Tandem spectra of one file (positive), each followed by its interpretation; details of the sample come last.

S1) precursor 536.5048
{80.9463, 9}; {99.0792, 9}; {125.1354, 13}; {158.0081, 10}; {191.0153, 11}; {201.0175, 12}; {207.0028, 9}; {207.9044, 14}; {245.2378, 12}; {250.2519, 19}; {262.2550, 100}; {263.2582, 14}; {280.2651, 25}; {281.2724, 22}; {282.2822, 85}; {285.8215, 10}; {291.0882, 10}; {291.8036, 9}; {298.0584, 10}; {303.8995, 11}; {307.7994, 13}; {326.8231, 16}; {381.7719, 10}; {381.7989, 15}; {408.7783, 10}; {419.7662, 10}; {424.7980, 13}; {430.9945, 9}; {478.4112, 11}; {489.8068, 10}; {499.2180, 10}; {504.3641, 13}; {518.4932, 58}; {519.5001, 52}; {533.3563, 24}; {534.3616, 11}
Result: C34H66NO3+; most likely C34H65NO3 as [M+H]+. No structure assigned. RT = 13.0 min

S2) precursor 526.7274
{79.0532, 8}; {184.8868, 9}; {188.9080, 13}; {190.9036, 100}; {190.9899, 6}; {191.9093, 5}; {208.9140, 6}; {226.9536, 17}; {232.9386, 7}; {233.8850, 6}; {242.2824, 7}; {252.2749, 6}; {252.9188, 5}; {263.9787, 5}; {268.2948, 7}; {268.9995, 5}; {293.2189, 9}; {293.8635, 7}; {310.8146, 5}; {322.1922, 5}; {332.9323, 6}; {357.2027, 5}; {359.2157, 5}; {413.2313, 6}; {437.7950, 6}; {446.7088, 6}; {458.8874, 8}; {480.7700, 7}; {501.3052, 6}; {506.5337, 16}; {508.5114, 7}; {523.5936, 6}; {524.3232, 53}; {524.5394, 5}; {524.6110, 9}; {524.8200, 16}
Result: Reads as inorganic or metal-containing ion. RT = 13.5 min

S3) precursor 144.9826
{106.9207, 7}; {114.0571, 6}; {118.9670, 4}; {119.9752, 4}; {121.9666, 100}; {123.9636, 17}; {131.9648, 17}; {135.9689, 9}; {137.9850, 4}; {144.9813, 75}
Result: Reads as inorganic or metal-containing ion. RT = 13.2 min

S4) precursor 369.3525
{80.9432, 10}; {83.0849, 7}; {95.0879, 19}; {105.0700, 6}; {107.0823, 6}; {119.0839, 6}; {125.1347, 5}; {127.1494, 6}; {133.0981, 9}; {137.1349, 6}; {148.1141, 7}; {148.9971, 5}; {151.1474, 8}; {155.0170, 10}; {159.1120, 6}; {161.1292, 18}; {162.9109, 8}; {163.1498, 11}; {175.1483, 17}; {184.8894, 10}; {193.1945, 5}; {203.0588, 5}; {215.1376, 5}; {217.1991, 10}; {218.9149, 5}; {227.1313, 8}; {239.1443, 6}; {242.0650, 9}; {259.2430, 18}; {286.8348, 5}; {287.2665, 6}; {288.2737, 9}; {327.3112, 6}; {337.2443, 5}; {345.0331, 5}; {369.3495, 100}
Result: By mass alone: 161.1292 C7H17N2O2+, 127.1494 C9H19+, 105.0700 C8H9+. Formula: undetermined. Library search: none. RT = 13.1 min

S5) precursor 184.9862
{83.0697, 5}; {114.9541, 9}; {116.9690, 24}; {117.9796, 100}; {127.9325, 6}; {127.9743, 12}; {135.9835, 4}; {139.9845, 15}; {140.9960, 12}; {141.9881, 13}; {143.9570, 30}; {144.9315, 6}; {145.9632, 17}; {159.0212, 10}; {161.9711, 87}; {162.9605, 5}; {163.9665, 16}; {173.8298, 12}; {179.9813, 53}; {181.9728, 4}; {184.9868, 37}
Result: Reads as inorganic or metal-containing ion. RT = 13.6 min

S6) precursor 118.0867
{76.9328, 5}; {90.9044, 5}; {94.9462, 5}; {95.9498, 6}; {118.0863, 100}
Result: Ion formula C5H12NO2+; adduct and structure open. RT = 13.6 min

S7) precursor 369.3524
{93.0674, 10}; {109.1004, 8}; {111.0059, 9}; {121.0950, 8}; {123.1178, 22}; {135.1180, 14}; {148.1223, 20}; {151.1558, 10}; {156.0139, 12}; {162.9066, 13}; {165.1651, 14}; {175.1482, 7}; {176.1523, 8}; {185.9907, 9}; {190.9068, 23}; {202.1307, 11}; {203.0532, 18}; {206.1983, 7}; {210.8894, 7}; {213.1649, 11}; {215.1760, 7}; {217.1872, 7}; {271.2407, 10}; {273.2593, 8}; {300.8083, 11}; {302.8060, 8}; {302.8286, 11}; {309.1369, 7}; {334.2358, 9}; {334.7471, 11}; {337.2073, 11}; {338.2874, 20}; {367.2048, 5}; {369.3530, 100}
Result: Ion formula C27H45+; adduct and structure open. A better scan would help confirm this. RT = 13.1 min

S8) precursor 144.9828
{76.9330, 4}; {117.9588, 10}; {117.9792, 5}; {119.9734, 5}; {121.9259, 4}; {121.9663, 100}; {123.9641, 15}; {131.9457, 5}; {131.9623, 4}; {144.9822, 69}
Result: Reads as inorganic or metal-containing ion. RT = 13.2 min

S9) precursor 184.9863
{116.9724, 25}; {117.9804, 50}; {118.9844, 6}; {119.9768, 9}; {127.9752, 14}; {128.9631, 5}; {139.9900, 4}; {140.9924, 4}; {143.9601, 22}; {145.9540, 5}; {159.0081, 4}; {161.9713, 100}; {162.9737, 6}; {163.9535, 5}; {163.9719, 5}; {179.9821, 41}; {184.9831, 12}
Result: Reads as inorganic or metal-containing ion. RT = 13.0 min

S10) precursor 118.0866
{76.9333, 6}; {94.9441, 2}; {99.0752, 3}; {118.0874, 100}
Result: Ion formula C5H12NO2+; adduct and structure open. RT = 13.1 min

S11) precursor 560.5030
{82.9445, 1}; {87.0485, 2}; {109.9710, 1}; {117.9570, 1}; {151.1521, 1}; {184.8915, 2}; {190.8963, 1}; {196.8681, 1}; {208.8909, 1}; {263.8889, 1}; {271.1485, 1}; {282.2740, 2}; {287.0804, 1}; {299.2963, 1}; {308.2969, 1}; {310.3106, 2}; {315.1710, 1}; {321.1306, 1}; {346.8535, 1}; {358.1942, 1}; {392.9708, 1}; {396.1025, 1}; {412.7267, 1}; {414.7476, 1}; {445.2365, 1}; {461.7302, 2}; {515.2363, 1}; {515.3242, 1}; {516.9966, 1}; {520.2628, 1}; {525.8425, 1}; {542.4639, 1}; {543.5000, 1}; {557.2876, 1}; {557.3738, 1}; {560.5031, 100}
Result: Ion formula C34H67NNaO3+; adduct and structure open. This ion alone may not settle the call. RT = 13.6 min

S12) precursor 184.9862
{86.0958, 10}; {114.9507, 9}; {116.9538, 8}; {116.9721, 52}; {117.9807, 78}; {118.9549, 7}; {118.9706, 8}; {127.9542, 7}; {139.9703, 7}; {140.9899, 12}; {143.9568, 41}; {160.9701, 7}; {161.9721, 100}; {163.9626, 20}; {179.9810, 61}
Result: Reads as inorganic or metal-containing ion. RT = 13.6 min

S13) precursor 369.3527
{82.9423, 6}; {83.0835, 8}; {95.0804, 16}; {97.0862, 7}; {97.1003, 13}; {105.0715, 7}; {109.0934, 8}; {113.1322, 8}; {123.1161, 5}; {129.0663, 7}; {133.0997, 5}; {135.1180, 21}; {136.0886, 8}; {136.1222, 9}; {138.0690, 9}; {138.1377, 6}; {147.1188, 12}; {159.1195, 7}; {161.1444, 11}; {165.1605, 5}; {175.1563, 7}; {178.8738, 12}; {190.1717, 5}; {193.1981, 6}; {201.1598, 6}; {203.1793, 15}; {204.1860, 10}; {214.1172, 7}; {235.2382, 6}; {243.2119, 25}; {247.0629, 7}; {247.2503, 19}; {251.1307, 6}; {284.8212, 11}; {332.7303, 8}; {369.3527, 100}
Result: Best ion formula, uncertain: C27H45+. RT = 13.1 min

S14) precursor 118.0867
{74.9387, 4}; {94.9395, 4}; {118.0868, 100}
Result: Best ion formula, uncertain: C5H12NO2+. A better scan would help confirm this. RT = 13.6 min

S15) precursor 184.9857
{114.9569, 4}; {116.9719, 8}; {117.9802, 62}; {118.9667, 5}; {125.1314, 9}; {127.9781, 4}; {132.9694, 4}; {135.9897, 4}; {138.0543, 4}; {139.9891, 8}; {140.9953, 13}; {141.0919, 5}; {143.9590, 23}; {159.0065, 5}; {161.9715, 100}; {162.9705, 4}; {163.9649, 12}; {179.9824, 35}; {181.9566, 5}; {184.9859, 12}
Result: Reads as inorganic or metal-containing ion. RT = 13.1 min

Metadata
Sample origin: Mus musculus
Instrument: maXis
Study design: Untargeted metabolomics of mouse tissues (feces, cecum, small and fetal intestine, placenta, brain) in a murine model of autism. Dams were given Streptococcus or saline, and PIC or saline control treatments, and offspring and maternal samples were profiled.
Material: small intestine
Title: CalTech murine model autism study
Accession: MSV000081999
